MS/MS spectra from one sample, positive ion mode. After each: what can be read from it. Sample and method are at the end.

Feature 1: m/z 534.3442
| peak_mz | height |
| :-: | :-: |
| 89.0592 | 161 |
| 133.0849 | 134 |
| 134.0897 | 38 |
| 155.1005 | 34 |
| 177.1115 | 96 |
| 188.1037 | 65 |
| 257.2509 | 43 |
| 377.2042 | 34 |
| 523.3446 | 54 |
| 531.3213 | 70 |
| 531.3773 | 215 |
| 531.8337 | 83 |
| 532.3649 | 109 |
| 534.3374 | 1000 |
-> Fragments with one fitting formula: 89.0592 C4H9O2+. Possible markers: 89.0592 (polyethylene glycol unit). tR 6.3 min.

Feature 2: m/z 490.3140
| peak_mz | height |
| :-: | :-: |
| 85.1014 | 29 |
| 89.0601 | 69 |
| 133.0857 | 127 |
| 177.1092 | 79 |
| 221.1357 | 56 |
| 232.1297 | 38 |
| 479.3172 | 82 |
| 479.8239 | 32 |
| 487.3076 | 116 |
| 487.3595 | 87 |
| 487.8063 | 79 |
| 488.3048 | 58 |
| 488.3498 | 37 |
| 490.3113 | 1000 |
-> Fragments with one fitting formula: 133.0857 C6H13O3+, 89.0601 C4H9O2+, 85.1014 C6H13+. Possible markers: 133.0857 (polyethylene glycol unit), 89.0601 (polyethylene glycol unit). tR 6.3 min.

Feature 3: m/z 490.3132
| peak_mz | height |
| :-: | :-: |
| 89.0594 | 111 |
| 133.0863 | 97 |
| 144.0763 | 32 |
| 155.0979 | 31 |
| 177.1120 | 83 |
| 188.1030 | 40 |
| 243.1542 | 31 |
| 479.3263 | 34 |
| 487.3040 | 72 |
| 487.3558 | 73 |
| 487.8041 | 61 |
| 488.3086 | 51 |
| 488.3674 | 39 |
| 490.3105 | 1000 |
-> Fragments with one fitting formula: 144.0763 C5H10N3O2+, 133.0863 C6H13O3+, 89.0594 C4H9O2+. Possible markers: 133.0863 (polyethylene glycol unit), 89.0594 (polyethylene glycol unit). tR 6.3 min.

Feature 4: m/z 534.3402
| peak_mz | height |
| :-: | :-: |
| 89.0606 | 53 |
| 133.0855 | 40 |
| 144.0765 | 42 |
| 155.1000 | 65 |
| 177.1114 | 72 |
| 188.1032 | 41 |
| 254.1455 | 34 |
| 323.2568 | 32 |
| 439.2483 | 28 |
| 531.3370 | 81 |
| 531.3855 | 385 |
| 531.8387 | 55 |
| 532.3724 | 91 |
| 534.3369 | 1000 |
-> Fragments with one fitting formula: 144.0765 C5H10N3O2+, 133.0855 C6H13O3+. tR 6.3 min.

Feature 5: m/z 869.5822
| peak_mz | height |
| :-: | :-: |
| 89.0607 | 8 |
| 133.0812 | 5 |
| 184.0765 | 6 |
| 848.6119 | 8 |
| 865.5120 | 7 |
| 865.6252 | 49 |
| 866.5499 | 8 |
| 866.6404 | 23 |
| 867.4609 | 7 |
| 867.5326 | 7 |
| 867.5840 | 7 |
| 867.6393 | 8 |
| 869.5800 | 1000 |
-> Best ion formula, uncertain: C42H86NaO16+. Another ion of the same compound would help confirm this. tR 6.3 min.

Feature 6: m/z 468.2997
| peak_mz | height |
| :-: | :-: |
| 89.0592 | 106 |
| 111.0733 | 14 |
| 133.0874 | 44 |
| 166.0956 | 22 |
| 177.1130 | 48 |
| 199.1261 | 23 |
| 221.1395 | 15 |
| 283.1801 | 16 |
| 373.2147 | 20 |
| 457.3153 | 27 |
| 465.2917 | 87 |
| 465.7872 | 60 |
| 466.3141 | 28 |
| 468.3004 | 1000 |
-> Fragments with one fitting formula: 89.0592 C4H9O2+. Possible markers: 89.0592 (polyethylene glycol unit). tR 6.3 min.

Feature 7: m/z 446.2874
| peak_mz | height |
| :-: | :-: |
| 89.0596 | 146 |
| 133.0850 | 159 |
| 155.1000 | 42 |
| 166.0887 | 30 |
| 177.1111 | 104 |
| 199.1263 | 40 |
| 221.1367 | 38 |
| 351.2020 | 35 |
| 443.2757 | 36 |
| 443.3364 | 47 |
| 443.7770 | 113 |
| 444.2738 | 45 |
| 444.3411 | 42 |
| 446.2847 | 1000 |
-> Fragments with one fitting formula: 89.0596 C4H9O2+. Possible markers: 89.0596 (polyethylene glycol unit). tR 6.3 min.

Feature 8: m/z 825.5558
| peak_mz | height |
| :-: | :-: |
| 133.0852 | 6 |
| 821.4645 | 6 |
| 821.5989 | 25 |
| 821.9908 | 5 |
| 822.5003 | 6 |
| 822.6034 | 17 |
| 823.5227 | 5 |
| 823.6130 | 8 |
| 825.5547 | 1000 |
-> Best ion formula, uncertain: C40H82NaO15+. Another ion of the same compound would help confirm this. tR 6.3 min.

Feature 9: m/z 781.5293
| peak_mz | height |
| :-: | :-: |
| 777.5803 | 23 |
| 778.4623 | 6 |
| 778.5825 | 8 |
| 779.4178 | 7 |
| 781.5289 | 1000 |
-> Best ion formula, uncertain: C38H78NaO14+. Another ion of the same compound would help confirm this. tR 6.3 min.

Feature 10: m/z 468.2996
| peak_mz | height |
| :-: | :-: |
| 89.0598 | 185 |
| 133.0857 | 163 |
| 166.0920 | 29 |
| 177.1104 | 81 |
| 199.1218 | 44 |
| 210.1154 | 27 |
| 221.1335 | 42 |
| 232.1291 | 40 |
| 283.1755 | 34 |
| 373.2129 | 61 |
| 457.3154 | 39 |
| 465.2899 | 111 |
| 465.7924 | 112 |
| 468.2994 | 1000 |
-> Fragments with one fitting formula: 133.0857 C6H13O3+, 89.0598 C4H9O2+. Possible markers: 133.0857 (polyethylene glycol unit), 89.0598 (polyethylene glycol unit). tR 6.3 min.

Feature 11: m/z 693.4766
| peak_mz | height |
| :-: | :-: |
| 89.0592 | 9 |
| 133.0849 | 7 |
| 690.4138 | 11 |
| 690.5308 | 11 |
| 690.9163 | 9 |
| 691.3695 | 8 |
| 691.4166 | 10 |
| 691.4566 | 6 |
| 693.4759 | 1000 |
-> Composition C34H70NaO12+; not identified further. Another ion of the same compound would help confirm this. tR 6.3 min.

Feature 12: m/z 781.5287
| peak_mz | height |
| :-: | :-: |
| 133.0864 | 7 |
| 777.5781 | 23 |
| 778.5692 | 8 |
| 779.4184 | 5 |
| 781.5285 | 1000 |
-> Best ion formula, uncertain: C38H78NaO14+. Another ion of the same compound would help confirm this. tR 6.4 min.

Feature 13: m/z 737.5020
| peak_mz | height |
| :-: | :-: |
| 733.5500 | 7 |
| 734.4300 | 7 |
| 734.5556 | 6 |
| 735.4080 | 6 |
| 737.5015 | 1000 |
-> Best ion formula, uncertain: C36H74NaO13+. A better scan would help confirm this. tR 6.4 min.

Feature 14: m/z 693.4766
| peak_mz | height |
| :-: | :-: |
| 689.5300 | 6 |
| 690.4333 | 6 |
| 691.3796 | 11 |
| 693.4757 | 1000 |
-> Composition C34H70NaO12+; not identified further. Another ion of the same compound would help confirm this. tR 6.4 min.

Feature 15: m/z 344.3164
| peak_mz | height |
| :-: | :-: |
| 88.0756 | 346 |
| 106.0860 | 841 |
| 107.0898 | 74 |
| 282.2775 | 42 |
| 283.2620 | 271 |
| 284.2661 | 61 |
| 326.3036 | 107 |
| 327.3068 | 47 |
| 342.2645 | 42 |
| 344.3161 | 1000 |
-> [M+H]+ of C20H41NO3; probably N,N-bis(2-hydroxyethyl)hexadecanamide, CCCCCCCCCCCCCCCC(=O)N(CCO)CCO or a near isomer. Likely class: Fatty Acyls. Confidence 0.78. tR 6.4 min.
Ranked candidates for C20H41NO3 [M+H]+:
- N,N-bis(2-hydroxyethyl)hexadecanamide, CCCCCCCCCCCCCCCC(=O)N(CCO)CCO, p=0.78
- none of these, p=0.22

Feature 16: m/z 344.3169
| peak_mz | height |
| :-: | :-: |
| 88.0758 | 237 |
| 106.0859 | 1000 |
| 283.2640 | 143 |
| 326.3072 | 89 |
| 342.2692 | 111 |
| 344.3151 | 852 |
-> Composition C20H42NO3+; not identified further. A better scan would help confirm this. Confidence 0.98. tR 6.5 min.
Ranked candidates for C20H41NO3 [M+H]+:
- N,N-bis(2-hydroxyethyl)hexadecanamide, CCCCCCCCCCCCCCCC(=O)N(CCO)CCO, p=0.18
- none of these, p=0.82

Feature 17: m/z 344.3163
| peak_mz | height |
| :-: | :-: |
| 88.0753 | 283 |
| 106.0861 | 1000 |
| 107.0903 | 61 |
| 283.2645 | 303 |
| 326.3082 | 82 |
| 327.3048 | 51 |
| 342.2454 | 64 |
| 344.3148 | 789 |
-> Composition C20H42NO3+; not identified further. A better scan would help confirm this. Confidence 0.98. tR 6.5 min.
Ranked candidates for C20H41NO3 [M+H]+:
- N,N-bis(2-hydroxyethyl)hexadecanamide, CCCCCCCCCCCCCCCC(=O)N(CCO)CCO, p=0.18
- none of these, p=0.82

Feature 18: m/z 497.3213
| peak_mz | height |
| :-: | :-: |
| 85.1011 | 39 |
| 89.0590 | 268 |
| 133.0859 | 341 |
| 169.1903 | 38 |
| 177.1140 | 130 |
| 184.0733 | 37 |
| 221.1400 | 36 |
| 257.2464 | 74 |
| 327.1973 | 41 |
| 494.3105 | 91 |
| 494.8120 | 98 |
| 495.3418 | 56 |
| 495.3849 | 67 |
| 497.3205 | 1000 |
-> Fragments with one fitting formula: 133.0859 C6H13O3+, 89.0590 C4H9O2+, 85.1011 C6H13+. Possible markers: 133.0859 (polyethylene glycol unit), 89.0590 (polyethylene glycol unit). tR 6.5 min.

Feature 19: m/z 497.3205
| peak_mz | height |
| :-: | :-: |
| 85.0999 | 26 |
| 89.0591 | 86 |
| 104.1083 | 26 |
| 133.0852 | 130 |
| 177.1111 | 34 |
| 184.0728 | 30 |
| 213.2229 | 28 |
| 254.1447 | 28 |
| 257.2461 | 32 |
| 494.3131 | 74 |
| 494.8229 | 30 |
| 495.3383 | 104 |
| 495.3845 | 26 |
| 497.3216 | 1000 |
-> Fragments with one fitting formula: 89.0591 C4H9O2+. Possible markers: 89.0591 (polyethylene glycol unit). tR 6.5 min.

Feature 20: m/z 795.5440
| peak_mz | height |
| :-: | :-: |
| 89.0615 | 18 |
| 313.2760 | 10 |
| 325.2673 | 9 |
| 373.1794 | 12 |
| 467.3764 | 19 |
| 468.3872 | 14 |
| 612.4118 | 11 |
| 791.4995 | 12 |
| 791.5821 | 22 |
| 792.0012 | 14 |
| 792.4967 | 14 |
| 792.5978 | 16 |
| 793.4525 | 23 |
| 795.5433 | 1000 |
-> Best ion formula, uncertain: C39H80NaO14+. Another ion of the same compound would help confirm this. tR 6.5 min.

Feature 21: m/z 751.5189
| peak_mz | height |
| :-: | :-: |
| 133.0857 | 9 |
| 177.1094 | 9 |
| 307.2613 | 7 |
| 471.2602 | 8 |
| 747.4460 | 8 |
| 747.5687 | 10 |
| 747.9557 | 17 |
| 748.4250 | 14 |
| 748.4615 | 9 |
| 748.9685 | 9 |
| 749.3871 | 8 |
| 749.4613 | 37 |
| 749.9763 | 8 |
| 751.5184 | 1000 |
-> Best ion formula, uncertain: C37H76NaO13+. Another ion of the same compound would help confirm this. tR 6.5 min.

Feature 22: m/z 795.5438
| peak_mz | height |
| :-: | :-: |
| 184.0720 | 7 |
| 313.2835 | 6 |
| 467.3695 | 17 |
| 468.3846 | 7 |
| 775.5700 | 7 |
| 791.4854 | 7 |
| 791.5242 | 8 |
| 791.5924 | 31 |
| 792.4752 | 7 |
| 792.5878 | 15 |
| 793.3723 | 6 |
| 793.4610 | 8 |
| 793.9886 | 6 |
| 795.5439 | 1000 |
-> Best ion formula, uncertain: C39H80NaO14+. Another ion of the same compound would help confirm this. tR 6.5 min.

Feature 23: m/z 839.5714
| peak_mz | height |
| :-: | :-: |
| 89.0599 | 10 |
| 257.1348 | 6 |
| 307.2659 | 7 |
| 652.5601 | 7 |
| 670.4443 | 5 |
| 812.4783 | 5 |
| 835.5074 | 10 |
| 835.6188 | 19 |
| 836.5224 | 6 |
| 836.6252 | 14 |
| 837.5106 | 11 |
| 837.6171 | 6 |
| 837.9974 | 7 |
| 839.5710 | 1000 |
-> Best ion formula, uncertain: C41H84NaO15+. Another ion of the same compound would help confirm this. tR 6.5 min.

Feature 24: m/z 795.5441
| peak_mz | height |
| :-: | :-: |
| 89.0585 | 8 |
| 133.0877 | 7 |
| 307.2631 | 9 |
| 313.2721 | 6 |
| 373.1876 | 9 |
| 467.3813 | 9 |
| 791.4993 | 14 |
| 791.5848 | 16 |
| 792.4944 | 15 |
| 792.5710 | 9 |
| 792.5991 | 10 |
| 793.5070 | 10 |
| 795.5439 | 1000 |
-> Best ion formula, uncertain: C39H80NaO14+. Another ion of the same compound would help confirm this. tR 6.6 min.

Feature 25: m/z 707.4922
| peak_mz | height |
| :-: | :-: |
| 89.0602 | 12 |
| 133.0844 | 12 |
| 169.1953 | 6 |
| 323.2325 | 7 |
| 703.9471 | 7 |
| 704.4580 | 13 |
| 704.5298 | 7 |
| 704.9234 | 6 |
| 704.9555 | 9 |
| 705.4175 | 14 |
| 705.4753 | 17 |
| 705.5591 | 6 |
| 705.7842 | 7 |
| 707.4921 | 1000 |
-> Best ion formula, uncertain: C35H72NaO12+. Another ion of the same compound would help confirm this. tR 6.6 min.

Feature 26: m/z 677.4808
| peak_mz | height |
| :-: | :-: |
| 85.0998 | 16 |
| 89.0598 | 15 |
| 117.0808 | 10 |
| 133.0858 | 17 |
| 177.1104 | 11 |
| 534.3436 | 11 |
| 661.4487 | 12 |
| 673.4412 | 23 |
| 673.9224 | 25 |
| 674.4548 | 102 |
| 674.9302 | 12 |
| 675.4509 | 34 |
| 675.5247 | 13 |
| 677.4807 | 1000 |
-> Composition C34H70NaO11+; not identified further. Another ion of the same compound would help confirm this. tR 6.6 min.

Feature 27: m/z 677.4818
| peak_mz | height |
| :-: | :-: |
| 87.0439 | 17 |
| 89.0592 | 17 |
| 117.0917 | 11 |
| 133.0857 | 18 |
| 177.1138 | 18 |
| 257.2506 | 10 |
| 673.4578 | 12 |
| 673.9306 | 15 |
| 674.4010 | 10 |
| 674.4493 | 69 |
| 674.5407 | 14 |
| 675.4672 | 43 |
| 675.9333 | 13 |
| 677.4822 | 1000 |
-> Composition C34H70NaO11+; not identified further. Another ion of the same compound would help confirm this. tR 6.6 min.

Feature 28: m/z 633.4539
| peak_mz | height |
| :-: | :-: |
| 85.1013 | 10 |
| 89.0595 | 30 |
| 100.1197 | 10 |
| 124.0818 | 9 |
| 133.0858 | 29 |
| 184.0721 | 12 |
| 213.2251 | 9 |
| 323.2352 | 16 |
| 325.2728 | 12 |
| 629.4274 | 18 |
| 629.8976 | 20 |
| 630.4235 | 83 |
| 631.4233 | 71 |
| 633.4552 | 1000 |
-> Fragments with one fitting formula: 133.0858 C6H13O3+, 89.0595 C4H9O2+, 85.1013 C6H13+. Possible markers: 133.0858 (polyethylene glycol unit), 89.0595 (polyethylene glycol unit). tR 6.6 min.

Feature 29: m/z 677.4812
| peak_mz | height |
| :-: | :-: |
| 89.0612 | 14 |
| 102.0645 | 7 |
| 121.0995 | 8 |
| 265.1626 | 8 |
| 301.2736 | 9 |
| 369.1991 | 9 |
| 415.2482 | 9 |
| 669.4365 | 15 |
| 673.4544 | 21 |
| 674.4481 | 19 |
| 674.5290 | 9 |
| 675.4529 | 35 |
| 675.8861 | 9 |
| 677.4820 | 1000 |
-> Composition C34H70NaO11+; not identified further. Another ion of the same compound would help confirm this. tR 6.6 min.
